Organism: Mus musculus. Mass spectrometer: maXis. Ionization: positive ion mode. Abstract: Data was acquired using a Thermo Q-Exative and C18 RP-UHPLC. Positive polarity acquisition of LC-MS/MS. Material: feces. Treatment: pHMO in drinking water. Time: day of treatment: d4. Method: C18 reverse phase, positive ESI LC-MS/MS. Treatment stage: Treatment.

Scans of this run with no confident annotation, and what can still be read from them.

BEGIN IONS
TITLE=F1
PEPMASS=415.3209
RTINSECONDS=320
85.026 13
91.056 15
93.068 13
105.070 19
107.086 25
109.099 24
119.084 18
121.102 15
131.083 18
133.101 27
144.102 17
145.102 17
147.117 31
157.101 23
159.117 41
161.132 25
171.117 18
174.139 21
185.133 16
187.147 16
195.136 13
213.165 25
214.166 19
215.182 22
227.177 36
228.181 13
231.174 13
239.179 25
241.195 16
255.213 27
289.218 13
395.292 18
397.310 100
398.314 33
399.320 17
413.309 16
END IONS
[M+H-2H2O]+ of C27H46O5; probably trihydroxycholestanoic acid, CC(CCCC(C)C1CCC2C3C(O)CC4CC(O)CCC4(C)C3CC(O)C12C)C(=O)O or a near isomer. Class: Steroids and steroid derivatives. Estimated probability 0.80.
Structure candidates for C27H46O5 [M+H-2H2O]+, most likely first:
0.20 trihydroxycholestanoic acid, CC(CCCC(C)C1CCC2C3C(O)CC4CC(O)CCC4(C)C3CC(O)C12C)C(=O)O
0.06 CC(CCCC(C)C1CC(O)C2C3C(O)CC4CC(O)CCC4(C)C3CCC12C)C(=O)O
0.04 CCC1C(O)C2C(CC(O)C3(C)C(C(C)CC(C)C(=O)O)CCC23)C2(C)CCC(O)CC12
0.70 other
Annotated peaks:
105.070: C8H9+
107.086: C8H11+
121.102: C9H13+
133.101: C10H13+
145.102: C11H13+
147.117: C11H15+
157.101: C12H13+
159.117: C12H15+
161.132: C12H17+
171.117: C13H15+
185.133: C14H17+
187.147: C14H19+
213.165: C16H21+
231.174: C16H23O+
239.179: C18H23+
241.195: C18H25+
289.218: C19H29O2+
397.310: C27H41O2+ loss of H2O

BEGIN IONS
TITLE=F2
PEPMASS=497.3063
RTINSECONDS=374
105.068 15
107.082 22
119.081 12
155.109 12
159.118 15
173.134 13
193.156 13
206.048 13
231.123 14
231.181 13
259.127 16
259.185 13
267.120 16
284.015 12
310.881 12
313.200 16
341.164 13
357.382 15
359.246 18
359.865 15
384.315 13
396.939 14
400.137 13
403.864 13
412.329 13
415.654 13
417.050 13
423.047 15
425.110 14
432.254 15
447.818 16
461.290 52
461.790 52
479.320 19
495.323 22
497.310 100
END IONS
By mass alone: 173.134 C13H17+, 119.081 C4H11N2O2+. No formula scored well. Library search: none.

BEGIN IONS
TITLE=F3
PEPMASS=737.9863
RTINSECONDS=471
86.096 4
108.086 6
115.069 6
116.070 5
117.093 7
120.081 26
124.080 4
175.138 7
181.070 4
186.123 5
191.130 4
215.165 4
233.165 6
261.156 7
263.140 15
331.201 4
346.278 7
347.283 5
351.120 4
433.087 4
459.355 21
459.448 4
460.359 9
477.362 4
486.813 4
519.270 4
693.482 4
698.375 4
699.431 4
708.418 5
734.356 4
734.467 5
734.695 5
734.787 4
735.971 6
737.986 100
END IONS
By mass alone: 120.081 C8H10N+, 116.070 C5H10NO2+, 86.096 C5H12N+. No formula scored well. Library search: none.
